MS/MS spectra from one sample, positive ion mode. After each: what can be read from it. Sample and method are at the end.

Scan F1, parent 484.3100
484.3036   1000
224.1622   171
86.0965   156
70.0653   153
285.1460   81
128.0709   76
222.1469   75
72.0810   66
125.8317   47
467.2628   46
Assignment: Fragments with one fitting formula: 86.0965 C5H12N+, 72.0810 C4H10N+, 70.0653 C4H8N+. Possible markers: 86.0965 (leucine or isoleucine immonium), 70.0653 (proline immonium). RT 2.0 min.

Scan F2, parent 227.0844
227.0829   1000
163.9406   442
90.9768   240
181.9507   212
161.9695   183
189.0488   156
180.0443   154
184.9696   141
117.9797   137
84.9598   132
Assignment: Not annotated. RT 2.0 min.

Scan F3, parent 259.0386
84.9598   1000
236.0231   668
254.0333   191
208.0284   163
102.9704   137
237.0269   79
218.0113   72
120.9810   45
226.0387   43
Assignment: Reads as calcium adduct ion (CaC11H11N2O3+). Estimated probability 0.64. RT 2.1 min.

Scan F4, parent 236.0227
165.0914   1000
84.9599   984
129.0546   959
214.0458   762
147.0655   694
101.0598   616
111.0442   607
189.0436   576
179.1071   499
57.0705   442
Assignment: Fragments with one fitting formula: 57.0705 C4H9+. RT 2.2 min.

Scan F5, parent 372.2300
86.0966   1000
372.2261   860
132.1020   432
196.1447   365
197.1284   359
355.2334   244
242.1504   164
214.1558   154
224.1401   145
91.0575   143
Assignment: Fragments with one fitting formula: 86.0966 C5H12N+. Possible markers: 86.0966 (leucine or isoleucine immonium). RT 2.2 min.

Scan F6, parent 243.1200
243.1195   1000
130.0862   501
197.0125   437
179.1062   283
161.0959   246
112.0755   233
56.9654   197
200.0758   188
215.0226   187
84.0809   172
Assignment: Fragments with one fitting formula: 84.0809 C5H10N+. Possible markers: 84.0809 (lysine or pipecolate immonium). RT 2.4 min.

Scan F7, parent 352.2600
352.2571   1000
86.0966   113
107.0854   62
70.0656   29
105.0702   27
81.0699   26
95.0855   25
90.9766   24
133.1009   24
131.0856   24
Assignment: Ranked ion formulas (unconfirmed): C19H34N3O3+ 0.40. Fragments with one fitting formula: 133.1009 C10H13+, 131.0856 C10H11+, 107.0854 C8H11+, 105.0702 C8H9+, 95.0855 C7H11+, 86.0966 C5H12N+, 81.0699 C6H9+, 70.0656 C4H8N+. Possible markers: 86.0966 (leucine or isoleucine immonium), 70.0656 (proline immonium). RT 2.5 min.

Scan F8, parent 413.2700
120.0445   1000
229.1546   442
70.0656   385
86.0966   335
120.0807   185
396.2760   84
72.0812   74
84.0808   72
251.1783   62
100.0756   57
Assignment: Fragments with one fitting formula: 120.0807 C8H10N+, 86.0966 C5H12N+, 84.0808 C5H10N+, 72.0812 C4H10N+, 70.0656 C4H8N+. Possible markers: 120.0807 (phenylalanine immonium), 86.0966 (leucine or isoleucine immonium), 70.0656 (proline immonium). RT 2.5 min.

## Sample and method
Source: Rattus norvegicus
Mass spectrometer: Q Exactive
Study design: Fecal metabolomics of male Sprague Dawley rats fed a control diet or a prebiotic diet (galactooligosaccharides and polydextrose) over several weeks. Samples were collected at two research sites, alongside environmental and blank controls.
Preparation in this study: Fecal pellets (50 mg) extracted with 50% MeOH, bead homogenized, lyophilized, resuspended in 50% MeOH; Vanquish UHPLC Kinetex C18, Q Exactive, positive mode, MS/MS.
Sample metadata: material: feces
Study: ONR RatStudy
